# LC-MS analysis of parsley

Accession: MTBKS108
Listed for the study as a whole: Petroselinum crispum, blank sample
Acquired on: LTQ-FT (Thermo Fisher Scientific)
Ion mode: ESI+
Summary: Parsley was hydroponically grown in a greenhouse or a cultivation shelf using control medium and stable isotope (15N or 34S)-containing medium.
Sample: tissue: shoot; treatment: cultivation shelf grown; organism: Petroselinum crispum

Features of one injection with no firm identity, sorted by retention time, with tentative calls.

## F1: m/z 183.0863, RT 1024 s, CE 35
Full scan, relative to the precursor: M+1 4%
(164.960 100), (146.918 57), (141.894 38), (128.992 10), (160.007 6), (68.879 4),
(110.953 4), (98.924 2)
Best ion formula, uncertain: C6H15O6+. Much of the strong signal is not assigned to this ion.

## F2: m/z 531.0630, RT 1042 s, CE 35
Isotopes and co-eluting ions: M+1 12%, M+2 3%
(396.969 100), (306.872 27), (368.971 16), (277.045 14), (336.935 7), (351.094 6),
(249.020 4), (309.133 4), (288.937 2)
Reads as inorganic or metal-containing ion. Estimated probability 0.65.

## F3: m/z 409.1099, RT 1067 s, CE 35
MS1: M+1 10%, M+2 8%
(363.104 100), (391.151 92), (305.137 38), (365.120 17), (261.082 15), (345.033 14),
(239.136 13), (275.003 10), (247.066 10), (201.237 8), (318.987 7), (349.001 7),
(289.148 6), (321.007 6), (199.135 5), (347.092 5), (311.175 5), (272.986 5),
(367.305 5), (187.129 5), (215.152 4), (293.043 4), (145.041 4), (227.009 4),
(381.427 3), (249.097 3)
Losses from the precursor: CO2 to 365.120, CH2O2 to 363.104.

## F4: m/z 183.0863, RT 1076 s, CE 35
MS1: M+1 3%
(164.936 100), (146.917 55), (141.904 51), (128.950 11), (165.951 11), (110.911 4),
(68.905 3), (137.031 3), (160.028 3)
Reads as siloxane background ion. This scan alone may not settle the call. Estimated probability 0.93.

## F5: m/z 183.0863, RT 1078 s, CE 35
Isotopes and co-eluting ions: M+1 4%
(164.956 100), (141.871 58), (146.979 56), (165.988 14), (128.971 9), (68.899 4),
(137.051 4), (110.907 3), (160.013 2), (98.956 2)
Best ion formula, uncertain: C6H15O6+. Much of the strong signal is not assigned to this ion.

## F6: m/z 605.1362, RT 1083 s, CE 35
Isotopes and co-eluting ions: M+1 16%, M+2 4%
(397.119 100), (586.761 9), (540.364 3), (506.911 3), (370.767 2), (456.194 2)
Unknown.

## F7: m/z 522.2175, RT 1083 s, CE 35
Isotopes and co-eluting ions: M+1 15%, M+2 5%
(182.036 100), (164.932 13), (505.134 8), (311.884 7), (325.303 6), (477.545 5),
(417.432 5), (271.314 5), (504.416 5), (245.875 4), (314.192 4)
Ranked ion formulas (unconfirmed): C18H42N3O8P2S+ (46% of fragment height).

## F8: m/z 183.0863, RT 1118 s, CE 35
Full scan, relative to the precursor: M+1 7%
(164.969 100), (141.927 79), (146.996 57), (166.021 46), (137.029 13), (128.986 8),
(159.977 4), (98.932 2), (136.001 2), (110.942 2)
Best ion formula, uncertain: C6H15O6+. This scan alone may not settle the call. Much of the strong signal is not assigned to this ion.

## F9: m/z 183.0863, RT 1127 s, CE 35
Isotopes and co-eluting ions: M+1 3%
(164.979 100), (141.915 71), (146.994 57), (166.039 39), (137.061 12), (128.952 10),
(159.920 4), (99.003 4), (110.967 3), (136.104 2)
Best ion formula, uncertain: C6H15O6+. This scan alone may not settle the call. Much of the strong signal is not assigned to this ion.

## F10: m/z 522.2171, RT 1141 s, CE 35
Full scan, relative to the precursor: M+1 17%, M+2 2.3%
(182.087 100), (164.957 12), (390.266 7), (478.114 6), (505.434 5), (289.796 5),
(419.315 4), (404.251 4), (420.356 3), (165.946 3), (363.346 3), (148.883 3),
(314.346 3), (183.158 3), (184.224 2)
Ranked ion formulas (unconfirmed): C18H42N3O8P2S+ (51% of fragment height).

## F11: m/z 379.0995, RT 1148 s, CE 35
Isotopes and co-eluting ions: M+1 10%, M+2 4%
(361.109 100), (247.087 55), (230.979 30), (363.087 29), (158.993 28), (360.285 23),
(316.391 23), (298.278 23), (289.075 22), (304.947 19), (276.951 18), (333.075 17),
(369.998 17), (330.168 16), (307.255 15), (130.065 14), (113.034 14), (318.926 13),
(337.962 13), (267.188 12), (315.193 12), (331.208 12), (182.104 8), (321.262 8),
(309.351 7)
Unknown.

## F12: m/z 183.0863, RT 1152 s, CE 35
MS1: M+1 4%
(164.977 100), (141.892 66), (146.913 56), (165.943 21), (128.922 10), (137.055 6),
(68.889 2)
Best ion formula, uncertain: C6H15O6+. This scan alone may not settle the call. Much of the strong signal is not assigned to this ion.

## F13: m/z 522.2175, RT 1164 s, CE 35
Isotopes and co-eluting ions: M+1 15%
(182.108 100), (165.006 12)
Ranked ion formulas (unconfirmed): C22H36NO13+ (87% of fragment height). Top candidate: [M+NH4]+ of C22H32O13.

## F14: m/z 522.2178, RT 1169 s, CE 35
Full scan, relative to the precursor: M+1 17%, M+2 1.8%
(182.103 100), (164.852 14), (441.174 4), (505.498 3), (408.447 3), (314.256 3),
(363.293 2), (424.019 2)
Ranked ion formulas (unconfirmed): C22H36NO13+ (42% of fragment height). Top candidate: [M+NH4]+ of C22H32O13. Assuming C22H36NO13+: peaks explained: 441.174 C21H29O10+, 182.103 C6H16NO5+.

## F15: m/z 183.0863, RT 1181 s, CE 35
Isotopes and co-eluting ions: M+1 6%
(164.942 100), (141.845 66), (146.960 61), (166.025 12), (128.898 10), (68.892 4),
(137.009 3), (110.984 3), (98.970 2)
Best ion formula, uncertain: C6H15O6+. Much of the strong signal is not assigned to this ion.

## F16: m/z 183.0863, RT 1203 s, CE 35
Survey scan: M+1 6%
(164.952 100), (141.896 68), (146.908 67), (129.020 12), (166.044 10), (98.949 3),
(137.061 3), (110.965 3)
Best ion formula, uncertain: C6H15O6+. Much of the strong signal is not assigned to this ion.

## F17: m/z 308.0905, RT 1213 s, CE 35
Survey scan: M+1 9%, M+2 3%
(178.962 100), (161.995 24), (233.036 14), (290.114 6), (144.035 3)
Ranked ion formulas (unconfirmed): C10H18N3O6S+ (78% of fragment height). Top candidate: [M+H]+ of C10H17N3O6S.

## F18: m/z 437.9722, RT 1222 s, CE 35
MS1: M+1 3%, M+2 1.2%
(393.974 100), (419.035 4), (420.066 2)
Reads as inorganic or metal-containing ion. Estimated probability 0.65.

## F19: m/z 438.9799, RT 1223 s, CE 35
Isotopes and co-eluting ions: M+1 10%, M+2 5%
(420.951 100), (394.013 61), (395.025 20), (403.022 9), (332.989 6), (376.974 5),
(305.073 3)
Reads as inorganic or metal-containing ion. This scan alone may not settle the call. Estimated probability 0.78.
